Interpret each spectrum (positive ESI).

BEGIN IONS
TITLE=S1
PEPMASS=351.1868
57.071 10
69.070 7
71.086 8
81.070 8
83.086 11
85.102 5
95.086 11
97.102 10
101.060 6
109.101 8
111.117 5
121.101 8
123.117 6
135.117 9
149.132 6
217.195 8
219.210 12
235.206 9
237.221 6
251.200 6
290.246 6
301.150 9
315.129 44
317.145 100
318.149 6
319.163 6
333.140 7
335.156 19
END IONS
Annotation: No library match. No formula scored well. Fragments with one fitting formula: 149.132 C11H17+, 135.117 C10H15+, 123.117 C9H15+, 121.101 C9H13+, 111.117 C8H15+, 109.101 C8H13+, 101.060 C5H9O2+, 97.102 C7H13+, 95.086 C7H11+, 83.086 C6H11+, 81.070 C6H9+, 71.086 C5H11+, 69.070 C5H9+. It comes off at 32.4 min.

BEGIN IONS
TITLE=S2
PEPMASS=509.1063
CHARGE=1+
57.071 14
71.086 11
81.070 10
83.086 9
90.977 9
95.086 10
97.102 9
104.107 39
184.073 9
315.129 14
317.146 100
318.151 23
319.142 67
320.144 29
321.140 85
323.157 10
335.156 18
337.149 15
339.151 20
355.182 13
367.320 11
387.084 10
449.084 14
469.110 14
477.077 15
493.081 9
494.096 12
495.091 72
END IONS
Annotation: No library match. No formula scored well. Fragments with one fitting formula: 104.107 C5H14NO+, 97.102 C7H13+, 95.086 C7H11+, 83.086 C6H11+, 81.070 C6H9+, 71.086 C5H11+. It comes off at 32.5 min.

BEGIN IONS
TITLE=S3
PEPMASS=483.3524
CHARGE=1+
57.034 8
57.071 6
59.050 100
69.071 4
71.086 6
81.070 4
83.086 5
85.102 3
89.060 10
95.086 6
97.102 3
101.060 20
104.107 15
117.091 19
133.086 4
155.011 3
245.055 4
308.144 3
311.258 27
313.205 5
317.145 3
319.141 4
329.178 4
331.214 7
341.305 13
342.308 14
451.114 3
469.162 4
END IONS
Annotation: [M+H]+ of C24H50O9; probably PPG (8), CC(O)COC(C)COC(C)COC(C)COC(C)COC(C)COC(C)COC(C)CO or a near isomer. Class: Organooxygen compounds. (p = 0.79). It comes off at 32.5 min.
Possible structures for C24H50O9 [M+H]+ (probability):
PPG (8), CC(O)COC(C)COC(C)COC(C)COC(C)COC(C)COC(C)COC(C)CO, p=0.21
CC(O)COC(C)COC(C)COC(C)COCC(C)OCC(C)OCC(C)OCC(C)O, p=0.13
none of these, p=0.66
Assigned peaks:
m/z 57.034 C3H5O+
m/z 57.071 C4H9+
m/z 59.050 C3H7O+
m/z 69.071 C5H9+
m/z 71.086 C5H11+
m/z 81.070 C6H9+
m/z 83.086 C6H11+
m/z 89.060 C4H9O2+
m/z 95.086 C7H11+
m/z 101.060 C5H9O2+
m/z 117.091 C6H13O2+
m/z 133.086 C6H13O3+

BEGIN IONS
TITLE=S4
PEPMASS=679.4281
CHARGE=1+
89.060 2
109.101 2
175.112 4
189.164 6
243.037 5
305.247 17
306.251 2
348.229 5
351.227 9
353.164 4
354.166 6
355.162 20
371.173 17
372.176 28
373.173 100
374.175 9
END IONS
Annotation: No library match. Tentative formulas, best first: C35H59N4O9+, score 0.10. It comes off at 32.7 min.

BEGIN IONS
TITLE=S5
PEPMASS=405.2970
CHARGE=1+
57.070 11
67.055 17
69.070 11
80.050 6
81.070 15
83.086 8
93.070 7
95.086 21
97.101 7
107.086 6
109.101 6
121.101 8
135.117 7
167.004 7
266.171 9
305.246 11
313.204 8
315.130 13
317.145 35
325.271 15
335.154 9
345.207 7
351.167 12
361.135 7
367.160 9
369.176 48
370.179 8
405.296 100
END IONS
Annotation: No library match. No formula scored well. Fragments with one fitting formula: 107.086 C8H11+, 97.101 C7H13+, 95.086 C7H11+, 93.070 C7H9+, 83.086 C6H11+, 81.070 C6H9+, 80.050 C5H6N+, 69.070 C5H9+, 67.055 C5H7+, 57.070 C4H9+. It comes off at 32.6 min.

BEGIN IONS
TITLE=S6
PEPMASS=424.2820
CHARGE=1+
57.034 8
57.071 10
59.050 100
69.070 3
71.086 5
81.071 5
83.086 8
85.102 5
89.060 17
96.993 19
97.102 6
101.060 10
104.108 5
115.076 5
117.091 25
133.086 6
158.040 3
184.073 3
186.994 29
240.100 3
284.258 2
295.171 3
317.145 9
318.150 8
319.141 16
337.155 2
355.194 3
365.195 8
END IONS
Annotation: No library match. No formula scored well. Fragments with one fitting formula: 133.086 C6H13O3+, 117.091 C6H13O2+, 115.076 C6H11O2+, 104.108 C5H14NO+, 101.060 C5H9O2+, 97.102 C7H13+, 89.060 C4H9O2+, 85.102 C6H13+, 83.086 C6H11+, 71.086 C5H11+. It comes off at 32.4 min.

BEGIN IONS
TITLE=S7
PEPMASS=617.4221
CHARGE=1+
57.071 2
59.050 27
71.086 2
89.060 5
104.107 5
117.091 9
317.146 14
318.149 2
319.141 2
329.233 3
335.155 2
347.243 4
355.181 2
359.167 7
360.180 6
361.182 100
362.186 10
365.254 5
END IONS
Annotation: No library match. No formula scored well. Fragments with one fitting formula: 117.091 C6H13O2+, 104.107 C5H14NO+. It comes off at 32.5 min.

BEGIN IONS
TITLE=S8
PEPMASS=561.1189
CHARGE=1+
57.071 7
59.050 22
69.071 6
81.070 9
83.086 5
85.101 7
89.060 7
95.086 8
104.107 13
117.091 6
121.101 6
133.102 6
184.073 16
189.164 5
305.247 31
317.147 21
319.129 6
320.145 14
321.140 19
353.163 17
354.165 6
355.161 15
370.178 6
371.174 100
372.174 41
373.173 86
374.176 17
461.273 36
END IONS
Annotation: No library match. No formula scored well. Fragments with one fitting formula: 133.102 C10H13+, 121.101 C9H13+, 117.091 C6H13O2+, 104.107 C5H14NO+, 95.086 C7H11+, 89.060 C4H9O2+, 85.101 C6H13+, 83.086 C6H11+, 81.070 C6H9+, 69.071 C5H9+, 59.050 C3H7O+, 57.071 C4H9+. It comes off at 32.6 min.

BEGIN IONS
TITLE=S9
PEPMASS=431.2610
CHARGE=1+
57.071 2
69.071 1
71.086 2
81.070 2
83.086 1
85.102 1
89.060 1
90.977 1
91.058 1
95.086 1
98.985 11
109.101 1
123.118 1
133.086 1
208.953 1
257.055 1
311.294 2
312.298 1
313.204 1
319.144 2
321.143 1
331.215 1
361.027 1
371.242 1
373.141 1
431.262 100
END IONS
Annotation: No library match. No formula scored well. Fragments with one fitting formula: 133.086 C6H13O3+, 123.118 C9H15+, 109.101 C8H13+, 95.086 C7H11+, 85.102 C6H13+, 83.086 C6H11+, 81.070 C6H9+, 71.086 C5H11+, 69.071 C5H9+, 57.071 C4H9+. It comes off at 32.5 min.

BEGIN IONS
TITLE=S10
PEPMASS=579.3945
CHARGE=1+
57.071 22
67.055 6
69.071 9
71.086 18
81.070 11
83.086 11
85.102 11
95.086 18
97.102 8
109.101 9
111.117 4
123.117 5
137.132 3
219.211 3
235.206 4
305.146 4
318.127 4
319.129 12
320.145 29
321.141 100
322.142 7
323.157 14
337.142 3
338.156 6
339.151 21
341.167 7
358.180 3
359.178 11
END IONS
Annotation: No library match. No formula scored well. Fragments with one fitting formula: 123.117 C9H15+, 109.101 C8H13+, 97.102 C7H13+, 95.086 C7H11+, 85.102 C6H13+, 83.086 C6H11+, 81.070 C6H9+, 71.086 C5H11+, 69.071 C5H9+, 67.055 C5H7+. It comes off at 32.5 min.

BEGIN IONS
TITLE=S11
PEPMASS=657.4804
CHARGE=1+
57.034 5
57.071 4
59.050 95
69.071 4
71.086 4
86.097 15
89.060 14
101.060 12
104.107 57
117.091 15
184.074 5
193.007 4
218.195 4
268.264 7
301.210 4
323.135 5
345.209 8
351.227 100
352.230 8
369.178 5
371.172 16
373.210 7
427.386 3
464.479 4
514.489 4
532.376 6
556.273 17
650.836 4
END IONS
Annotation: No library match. No formula scored well. Fragments with one fitting formula: 117.091 C6H13O2+, 104.107 C5H14NO+, 101.060 C5H9O2+, 89.060 C4H9O2+, 86.097 C5H12N+. It comes off at 32.6 min.

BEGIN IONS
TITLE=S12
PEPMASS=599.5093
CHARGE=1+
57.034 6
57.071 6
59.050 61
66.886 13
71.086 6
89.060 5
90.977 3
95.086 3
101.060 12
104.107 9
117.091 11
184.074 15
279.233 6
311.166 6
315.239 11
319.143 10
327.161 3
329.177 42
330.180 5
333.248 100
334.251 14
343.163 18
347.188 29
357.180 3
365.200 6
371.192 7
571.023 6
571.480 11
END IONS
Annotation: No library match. No formula scored well. Losses from the precursor: C2H4 to 571.480. Fragments with one fitting formula: 117.091 C6H13O2+, 104.107 C5H14NO+, 101.060 C5H9O2+, 71.086 C5H11+, 57.071 C4H9+, 57.034 C3H5O+. It comes off at 32.4 min.

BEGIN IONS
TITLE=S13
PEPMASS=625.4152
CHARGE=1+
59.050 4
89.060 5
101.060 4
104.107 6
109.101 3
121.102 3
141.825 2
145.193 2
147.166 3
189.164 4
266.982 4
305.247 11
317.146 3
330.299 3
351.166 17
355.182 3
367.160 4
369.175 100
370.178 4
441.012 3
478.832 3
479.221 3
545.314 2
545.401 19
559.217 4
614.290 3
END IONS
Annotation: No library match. No formula scored well. Fragments with one fitting formula: 104.107 C5H14NO+, 89.060 C4H9O2+. It comes off at 32.4 min.

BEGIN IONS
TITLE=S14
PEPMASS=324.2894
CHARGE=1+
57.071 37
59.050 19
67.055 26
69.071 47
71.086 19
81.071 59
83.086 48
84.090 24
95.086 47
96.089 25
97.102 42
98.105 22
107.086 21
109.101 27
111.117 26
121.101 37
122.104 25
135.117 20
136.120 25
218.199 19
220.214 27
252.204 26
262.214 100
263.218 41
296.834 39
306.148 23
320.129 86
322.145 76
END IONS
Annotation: Ion C20H38NO2+, likely [M+NH4]+ of C20H34O2; structure open. It comes off at 32.5 min.

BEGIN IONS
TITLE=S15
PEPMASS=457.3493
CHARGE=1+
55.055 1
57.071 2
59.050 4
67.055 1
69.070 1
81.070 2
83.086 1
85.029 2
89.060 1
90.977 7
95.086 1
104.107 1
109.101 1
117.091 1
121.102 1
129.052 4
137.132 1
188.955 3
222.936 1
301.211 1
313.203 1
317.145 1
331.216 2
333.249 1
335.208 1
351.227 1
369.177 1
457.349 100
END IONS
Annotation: Tentative composition C24H50NaO6+. (p = 0.63). It comes off at 32.6 min.
Assigned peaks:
m/z 55.055 C4H7+
m/z 57.071 C4H9+
m/z 59.050 C3H7O+
m/z 67.055 C5H7+
m/z 69.070 C5H9+
m/z 81.070 C6H9+
m/z 83.086 C6H11+
m/z 85.029 C4H5O2+
m/z 95.086 C7H11+
m/z 109.101 C8H13+
m/z 117.091 C6H13O2+
m/z 121.102 C9H13+
m/z 129.052 C4H10NaO3+
m/z 137.132 C10H17+
m/z 457.349 C24H50NaO6+ precursor

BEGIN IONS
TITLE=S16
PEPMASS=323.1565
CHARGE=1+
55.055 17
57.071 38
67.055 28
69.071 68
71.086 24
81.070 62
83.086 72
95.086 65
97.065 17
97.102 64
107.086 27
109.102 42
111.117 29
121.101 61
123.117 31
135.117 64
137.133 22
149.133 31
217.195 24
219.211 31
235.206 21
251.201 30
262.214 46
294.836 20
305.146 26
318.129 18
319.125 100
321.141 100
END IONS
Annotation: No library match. No formula scored well. Losses from the precursor: H2O to 305.146. Fragments with one fitting formula: 137.133 C10H17+, 135.117 C10H15+, 123.117 C9H15+, 121.101 C9H13+, 111.117 C8H15+, 109.102 C8H13+, 107.086 C8H11+, 97.102 C7H13+, 97.065 C6H9O+, 95.086 C7H11+, 83.086 C6H11+, 81.070 C6H9+, 71.086 C5H11+, 69.071 C5H9+, 67.055 C5H7+, 55.055 C4H7+. It comes off at 32.5 min.

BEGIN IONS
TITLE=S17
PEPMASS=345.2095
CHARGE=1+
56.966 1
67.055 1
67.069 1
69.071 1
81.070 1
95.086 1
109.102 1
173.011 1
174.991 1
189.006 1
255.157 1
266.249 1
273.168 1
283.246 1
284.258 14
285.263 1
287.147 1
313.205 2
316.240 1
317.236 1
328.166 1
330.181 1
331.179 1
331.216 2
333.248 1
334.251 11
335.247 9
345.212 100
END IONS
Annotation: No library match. No formula scored well. Fragments with one fitting formula: 109.102 C8H13+, 95.086 C7H11+, 81.070 C6H9+. It comes off at 32.5 min.

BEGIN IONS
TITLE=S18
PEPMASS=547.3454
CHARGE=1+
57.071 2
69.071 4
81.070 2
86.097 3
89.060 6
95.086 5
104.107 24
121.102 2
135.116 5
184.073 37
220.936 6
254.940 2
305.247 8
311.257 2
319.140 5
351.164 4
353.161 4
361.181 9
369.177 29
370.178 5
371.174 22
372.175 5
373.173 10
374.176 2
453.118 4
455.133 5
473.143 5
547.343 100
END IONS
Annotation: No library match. No formula scored well. Fragments with one fitting formula: 121.102 C9H13+, 104.107 C5H14NO+, 95.086 C7H11+, 89.060 C4H9O2+, 86.097 C5H12N+, 81.070 C6H9+, 69.071 C5H9+, 57.071 C4H9+. It comes off at 32.6 min.

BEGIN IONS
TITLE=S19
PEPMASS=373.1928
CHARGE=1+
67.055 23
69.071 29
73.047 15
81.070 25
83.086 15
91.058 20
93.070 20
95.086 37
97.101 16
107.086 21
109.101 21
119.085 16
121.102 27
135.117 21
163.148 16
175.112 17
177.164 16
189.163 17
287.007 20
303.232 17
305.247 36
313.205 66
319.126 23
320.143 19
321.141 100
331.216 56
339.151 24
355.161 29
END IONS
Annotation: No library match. No formula scored well. Fragments with one fitting formula: 163.148 C12H19+, 135.117 C10H15+, 121.102 C9H13+, 119.085 C9H11+, 109.101 C8H13+, 107.086 C8H11+, 97.101 C7H13+, 95.086 C7H11+, 93.070 C7H9+, 83.086 C6H11+, 81.070 C6H9+, 69.071 C5H9+, 67.055 C5H7+. It comes off at 32.4 min.

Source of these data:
Sample origin: Bathymodiolus puteoserpentis
Mass spectrometer: Q Exactive
Preparation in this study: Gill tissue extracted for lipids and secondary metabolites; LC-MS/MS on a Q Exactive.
Material: gill tissue
Study: Bathymodiolus comp
